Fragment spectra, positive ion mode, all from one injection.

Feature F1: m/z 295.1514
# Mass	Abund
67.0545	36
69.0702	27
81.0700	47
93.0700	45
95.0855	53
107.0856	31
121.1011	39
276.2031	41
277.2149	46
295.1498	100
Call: Best ion formula, uncertain: C14H24NaO5+. (p = 0.52). It comes off at 4.1 min.
Assigned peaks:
  67.0545: C5H7+
  69.0702: C5H9+
  81.0700: C6H9+
  93.0700: C7H9+
  95.0855: C7H11+
  107.0856: C8H11+ loss of C6H13NaO5
  121.1011: C9H13+ loss of C5H11NaO5
  295.1498: C14H24NaO5+ precursor

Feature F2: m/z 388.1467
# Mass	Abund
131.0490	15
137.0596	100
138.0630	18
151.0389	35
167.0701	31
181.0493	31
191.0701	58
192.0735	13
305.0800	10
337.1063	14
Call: Small ions: 137.0596 C8H9O2+. It comes off at 4.2 min.

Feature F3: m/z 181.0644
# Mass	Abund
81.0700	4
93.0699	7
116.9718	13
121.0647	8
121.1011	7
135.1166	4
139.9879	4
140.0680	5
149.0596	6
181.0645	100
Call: Best ion formula, uncertain: C13H9O+. It comes off at 4.5 min.

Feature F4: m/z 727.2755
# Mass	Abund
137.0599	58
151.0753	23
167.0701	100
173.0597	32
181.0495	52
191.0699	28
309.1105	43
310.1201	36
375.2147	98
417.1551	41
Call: Small ions: 151.0753 C9H11O2+, 137.0599 C8H9O2+. It comes off at 4.2 min.

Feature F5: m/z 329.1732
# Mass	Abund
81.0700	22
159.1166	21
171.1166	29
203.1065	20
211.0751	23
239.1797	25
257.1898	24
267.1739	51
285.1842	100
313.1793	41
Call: Best ion formula, uncertain: C20H25O4+. A better scan would help confirm this. (p = 0.81). It comes off at 4.5 min.
Assigned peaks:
  81.0700: C6H9+
  159.1166: C12H15+ loss of C8H10O4
  171.1166: C13H15+ loss of C7H10O4
  203.1065: C13H15O2+ loss of C7H10O2
  211.0751: C14H11O2+ loss of C6H14O2
  239.1797: C18H23+ loss of C2H2O4
  257.1898: C18H25O+ loss of C2O3
  267.1739: C19H23O+ loss of CH2O3
  285.1842: C19H25O2+ loss of CO2

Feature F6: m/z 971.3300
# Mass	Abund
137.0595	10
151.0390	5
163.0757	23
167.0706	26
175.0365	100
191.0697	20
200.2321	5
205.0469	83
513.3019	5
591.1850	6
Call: Ion C49H56NaO19+, likely [M+Na]+ of C49H56O19; structure open. Class: Furanoid lignans. (p = 0.79). It comes off at 4.2 min.
Assigned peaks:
  137.0595: C8H9O2+
  151.0390: C8H7O3+
  163.0757: C10H11O2+
  167.0706: C9H11O3+
  175.0365: C8H8NaO3+
  191.0697: C11H11O3+
  205.0469: C9H10NaO4+
Chance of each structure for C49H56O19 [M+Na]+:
  COc1cc(C(O)C(CO)Oc2ccc(C(O)C(CO)Oc3c(OC)cc(C4OCC(C(O)c5cc(OC)c(O)c(OC)c5)C4COC(=O)c4ccc(O)cc4)cc3OC)cc2OC)ccc1O (in silico) 17%
  something else 83%

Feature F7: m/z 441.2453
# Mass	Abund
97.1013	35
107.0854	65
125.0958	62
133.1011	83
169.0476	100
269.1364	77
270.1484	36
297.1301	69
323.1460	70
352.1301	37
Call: Small ions: 133.1011 C10H13+, 125.0958 C8H13O+, 107.0854 C8H11+, 97.1013 C7H13+. Tentative formulas, best first: C21H38NaO8+ 0.44. It comes off at 4.7 min.

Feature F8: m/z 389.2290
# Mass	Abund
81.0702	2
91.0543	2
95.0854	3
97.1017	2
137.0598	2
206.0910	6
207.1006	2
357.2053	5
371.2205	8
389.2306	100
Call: Ion C21H34NaO5+, likely [M+Na]+ of C21H34O5; structure open. Class: Fatty Acyls. (p = 0.94). It comes off at 4.7 min.
Assigned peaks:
  81.0702: C6H9+
  91.0543: C7H7+
  95.0854: C7H11+
  97.1017: C7H13+
  137.0598: C8H9O2+
  207.1006: C12H15O3+ loss of C9H19NaO2
  389.2306: C21H34NaO5+ precursor

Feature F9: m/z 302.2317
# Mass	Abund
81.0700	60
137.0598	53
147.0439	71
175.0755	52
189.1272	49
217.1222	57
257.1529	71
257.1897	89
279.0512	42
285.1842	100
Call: Small ions: 81.0700 C6H9+. It comes off at 4.2 min.

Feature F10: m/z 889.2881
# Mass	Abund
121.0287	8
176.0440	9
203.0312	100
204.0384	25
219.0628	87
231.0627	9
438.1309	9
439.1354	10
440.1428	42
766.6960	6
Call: Ion C44H50NaO18+, likely [M+Na]+ of C44H50O18; structure open. Another ion of the same compound would help confirm this. (p = 0.78). It comes off at 4.5 min.
Assigned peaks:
  121.0287: C7H5O2+
  203.0312: C9H8NaO4+
  204.0384: C9H9NaO4+•
  219.0628: C10H12NaO4+
  231.0627: C11H12NaO4+
  439.1354: C22H24NaO8+
  440.1428: C22H25NaO8+•

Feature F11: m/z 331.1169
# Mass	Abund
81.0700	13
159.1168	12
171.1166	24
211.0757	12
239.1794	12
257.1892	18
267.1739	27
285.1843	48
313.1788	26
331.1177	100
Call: Best ion formula, uncertain: C18H19O6+. (p = 0.57). It comes off at 4.5 min.
Assigned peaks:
  81.0700: C6H9+
  159.1168: C12H15+ loss of C6H4O6
  171.1166: C13H15+ loss of C5H4O6
  211.0757: C14H11O2+ loss of C4H8O4
  331.1177: C18H19O6+ precursor

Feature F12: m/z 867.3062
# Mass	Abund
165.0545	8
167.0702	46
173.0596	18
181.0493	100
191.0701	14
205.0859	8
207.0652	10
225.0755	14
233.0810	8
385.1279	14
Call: Ion C44H51O18+, likely [M+H]+ of C44H50O18; structure open. (p = 0.83). It comes off at 4.5 min.
Assigned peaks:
  165.0545: C9H9O3+
  167.0702: C9H11O3+
  173.0596: C11H9O2+
  181.0493: C9H9O4+
  191.0701: C11H11O3+
  205.0859: C12H13O3+
  207.0652: C11H11O4+
  225.0755: C11H13O5+
  233.0810: C13H13O4+
  385.1279: C21H21O7+
Chance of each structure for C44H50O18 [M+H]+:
  COc1cc(C(=O)C(CO)Oc2c(OC)cc(C3OCC4C(c5cc(OC)c(OC(CO)C(=O)c6cc(OC)c(O)c(OC)c6)c(OC)c5)OCC34)cc2OC)cc(OC)c1O (in silico) 13%
  something else 87%

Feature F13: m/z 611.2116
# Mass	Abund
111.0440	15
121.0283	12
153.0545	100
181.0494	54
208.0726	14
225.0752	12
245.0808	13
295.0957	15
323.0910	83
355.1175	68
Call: Ion C32H35O12+, likely [M+H]+ of C32H34O12; structure open. (p = 0.83). It comes off at 4.3 min.
Assigned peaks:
  111.0440: C6H7O2+
  121.0283: C7H5O2+
  153.0545: C8H9O3+
  181.0494: C9H9O4+
  208.0726: C11H12O4+•
  225.0752: C11H13O5+
  245.0808: C14H13O4+
  295.0957: C18H15O4+
  323.0910: C19H15O5+
  355.1175: C20H19O6+
Chance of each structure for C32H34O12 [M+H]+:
  COc1cc(C(=O)C(CO)Oc2c(OC)cc(C3Oc4c(OC)cc(C=CC=O)cc4C3CO)cc2OC)cc(OC)c1O (in silico) 12%
  something else 88%

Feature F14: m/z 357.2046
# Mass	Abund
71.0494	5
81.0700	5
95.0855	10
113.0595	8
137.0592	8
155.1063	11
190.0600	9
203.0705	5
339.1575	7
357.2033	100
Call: Small ions: 155.1063 C9H15O2+, 113.0595 C6H9O2+, 95.0855 C7H11+, 81.0700 C6H9+, 71.0494 C4H7O+. It comes off at 4.6 min.

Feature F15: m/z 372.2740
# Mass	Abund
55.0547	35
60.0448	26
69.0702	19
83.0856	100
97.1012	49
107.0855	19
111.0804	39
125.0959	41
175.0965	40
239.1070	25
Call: Best ion formula, uncertain: C20H38NO5+. (p = 0.78). It comes off at 4.2 min.
Assigned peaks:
  55.0547: C4H7+
  69.0702: C5H9+
  83.0856: C6H11+
  97.1012: C7H13+
  107.0855: C8H11+
  111.0804: C7H11O+
  125.0959: C8H13O+
  175.0965: C8H15O4+ loss of C12H23NO

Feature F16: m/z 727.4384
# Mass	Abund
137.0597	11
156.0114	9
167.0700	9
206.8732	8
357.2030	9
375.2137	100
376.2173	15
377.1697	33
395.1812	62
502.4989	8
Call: Best ion formula, uncertain: C40H64NaO10+. (p = 0.66). It comes off at 4.5 min.
Assigned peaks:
  137.0597: C8H9O2+
  167.0700: C9H11O3+
  357.2030: C20H30NaO4+
  375.2137: C20H32NaO5+

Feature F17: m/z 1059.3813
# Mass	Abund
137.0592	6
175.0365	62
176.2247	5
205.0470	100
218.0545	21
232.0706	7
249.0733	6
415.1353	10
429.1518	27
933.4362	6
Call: Best ion formula, uncertain: C53H64NaO21+. (p = 0.58). It comes off at 4.2 min.
Assigned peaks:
  137.0592: C8H9O2+
  175.0365: C8H8NaO3+
  205.0470: C9H10NaO4+
  218.0545: C10H11NaO4+•
  249.0733: C11H14NaO5+
  415.1353: C20H24NaO8+
  429.1518: C21H26NaO8+

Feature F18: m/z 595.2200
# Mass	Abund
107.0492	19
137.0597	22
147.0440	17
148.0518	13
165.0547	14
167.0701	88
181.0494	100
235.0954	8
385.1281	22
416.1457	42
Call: Small ions: 137.0597 C8H9O2+, 107.0492 C7H7O+. It comes off at 4.2 min.

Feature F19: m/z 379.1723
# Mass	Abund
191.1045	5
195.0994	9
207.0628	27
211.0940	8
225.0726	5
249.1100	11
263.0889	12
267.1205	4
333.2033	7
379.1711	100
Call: Ion C18H28NaO7+, likely [M+Na]+ of C18H28O7; structure open. (p = 0.89). It comes off at 4.6 min.
Assigned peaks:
  191.1045: C10H16NaO2+ loss of C8H12O5
  195.0994: C9H16NaO3+ loss of C9H12O4
  207.0628: C9H12NaO4+ loss of C9H16O3
  211.0940: C9H16NaO4+ loss of C9H12O3
  225.0726: C9H14NaO5+ loss of C9H14O2
  249.1100: C12H18NaO4+ loss of C6H10O3
  263.0889: C12H16NaO5+ loss of C6H12O2
  267.1205: C12H20NaO5+ loss of C6H8O2
  379.1711: C18H28NaO7+ precursor

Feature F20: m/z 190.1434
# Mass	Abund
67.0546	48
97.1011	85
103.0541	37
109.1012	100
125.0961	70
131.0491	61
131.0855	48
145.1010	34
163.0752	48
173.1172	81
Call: Ion C9H20NO3+, likely [M+NH4]+ of C9H16O3; structure open. (p = 0.82). It comes off at 4.4 min.
Assigned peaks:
  67.0546: C5H7+ loss of C4H13NO3
  97.1011: C7H13+ loss of C2H7NO3
  103.0541: C8H7+ loss of CH13NO3
  109.1012: C8H13+ loss of CH7NO3
  125.0961: C8H13O+ loss of CH7NO2
  173.1172: C9H17O3+ loss of NH3

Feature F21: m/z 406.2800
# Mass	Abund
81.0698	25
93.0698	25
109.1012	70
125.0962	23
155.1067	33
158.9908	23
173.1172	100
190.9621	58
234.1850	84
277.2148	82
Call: Small ions: 173.1172 C9H17O3+, 155.1067 C9H15O2+, 125.0962 C8H13O+, 109.1012 C8H13+, 93.0698 C7H9+, 81.0698 C6H9+. It comes off at 4.6 min.

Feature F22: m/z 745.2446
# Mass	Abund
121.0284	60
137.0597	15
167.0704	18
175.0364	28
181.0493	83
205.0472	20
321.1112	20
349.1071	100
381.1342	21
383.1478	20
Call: Small ions: 167.0704 C9H11O3+, 137.0597 C8H9O2+. It comes off at 4.2 min.

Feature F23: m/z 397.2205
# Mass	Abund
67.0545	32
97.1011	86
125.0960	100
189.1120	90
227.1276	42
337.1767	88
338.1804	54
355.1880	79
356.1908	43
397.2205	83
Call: Best ion formula, uncertain: C21H33O7+. Another ion of the same compound would help confirm this. (p = 0.69). It comes off at 4.6 min.
Assigned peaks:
  67.0545: C5H7+
  97.1011: C7H13+
  125.0960: C8H13O+
  189.1120: C9H17O4+
  227.1276: C12H19O4+ loss of C9H14O3
  397.2205: C21H33O7+ precursor

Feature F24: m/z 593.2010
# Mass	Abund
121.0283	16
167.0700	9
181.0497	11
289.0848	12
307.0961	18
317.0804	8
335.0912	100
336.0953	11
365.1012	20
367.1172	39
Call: Best ion formula, uncertain: C32H33O11+. Another ion of the same compound would help confirm this. (p = 0.88). It comes off at 4.3 min.
Assigned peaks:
  121.0283: C7H5O2+
  167.0700: C9H11O3+
  181.0497: C9H9O4+
  289.0848: C19H13O3+
  307.0961: C19H15O4+
  317.0804: C20H13O4+
  335.0912: C20H15O5+
  365.1012: C21H17O6+
  367.1172: C21H19O6+

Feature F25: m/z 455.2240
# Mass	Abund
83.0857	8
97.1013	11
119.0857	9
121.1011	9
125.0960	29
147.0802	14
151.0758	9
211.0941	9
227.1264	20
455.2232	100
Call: Best ion formula, uncertain: C21H36NaO9+. The call may need more than this one scan. (p = 0.62). It comes off at 4.2 min.
Assigned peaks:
  83.0857: C6H11+
  97.1013: C7H13+
  119.0857: C9H11+
  121.1011: C9H13+
  125.0960: C8H13O+
  147.0802: C10H11O+
  151.0758: C9H11O2+
  211.0941: C9H16NaO4+
  455.2232: C21H36NaO9+ precursor

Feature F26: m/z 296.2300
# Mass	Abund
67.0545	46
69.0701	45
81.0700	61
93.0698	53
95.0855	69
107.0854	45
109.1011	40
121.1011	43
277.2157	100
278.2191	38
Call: A weak lead: FA 18:3;O, C18H30O3, [M+H]+. What was isolated is the M+1 isotope of that ion. (p = 0.53). It comes off at 4.7 min.

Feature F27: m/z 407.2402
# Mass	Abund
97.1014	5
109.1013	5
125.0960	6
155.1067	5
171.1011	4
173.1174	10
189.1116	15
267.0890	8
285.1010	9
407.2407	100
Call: Best ion formula, uncertain: C21H36NaO6+. Another ion of the same compound would help confirm this. (p = 0.79). It comes off at 4.7 min.
Assigned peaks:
  97.1014: C7H13+
  109.1013: C8H13+
  125.0960: C8H13O+
  155.1067: C9H15O2+
  171.1011: C9H15O3+
  173.1174: C9H17O3+
  189.1116: C9H17O4+
  407.2407: C21H36NaO6+ precursor

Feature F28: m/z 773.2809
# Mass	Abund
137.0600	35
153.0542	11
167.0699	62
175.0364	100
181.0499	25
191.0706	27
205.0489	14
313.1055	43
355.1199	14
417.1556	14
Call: Best ion formula, uncertain: C42H45O14+. A better scan would help confirm this. (p = 0.78). It comes off at 4.2 min.
Assigned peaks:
  137.0600: C8H9O2+
  153.0542: C8H9O3+
  167.0699: C9H11O3+
  181.0499: C9H9O4+
  191.0706: C11H11O3+
  205.0489: C11H9O4+

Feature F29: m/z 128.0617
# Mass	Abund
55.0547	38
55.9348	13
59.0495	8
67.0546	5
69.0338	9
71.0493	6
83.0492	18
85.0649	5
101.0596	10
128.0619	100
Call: Small ions: 67.0546 C5H7+. It comes off at 4.2 min.

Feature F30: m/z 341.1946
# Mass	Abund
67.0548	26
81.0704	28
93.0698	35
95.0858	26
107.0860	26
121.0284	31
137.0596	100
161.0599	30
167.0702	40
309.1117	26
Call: Best ion formula, uncertain: C18H29O6+. (p = 0.83). It comes off at 4.3 min.
Assigned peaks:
  67.0548: C5H7+
  81.0704: C6H9+
  93.0698: C7H9+
  95.0858: C7H11+
  107.0860: C8H11+
  121.0284: C7H5O2+
  137.0596: C8H9O2+
  161.0599: C10H9O2+ loss of C8H20O4
  167.0702: C9H11O3+ loss of C9H18O3

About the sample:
Acquired on: Q Exactive
Preparation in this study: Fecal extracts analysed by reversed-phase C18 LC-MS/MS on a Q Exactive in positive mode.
Run details: run type: medium control
Study: ONR Primary - Rat - fecal
Tags: ONR, Stool, metabolomics, sleep, GNPS
Repository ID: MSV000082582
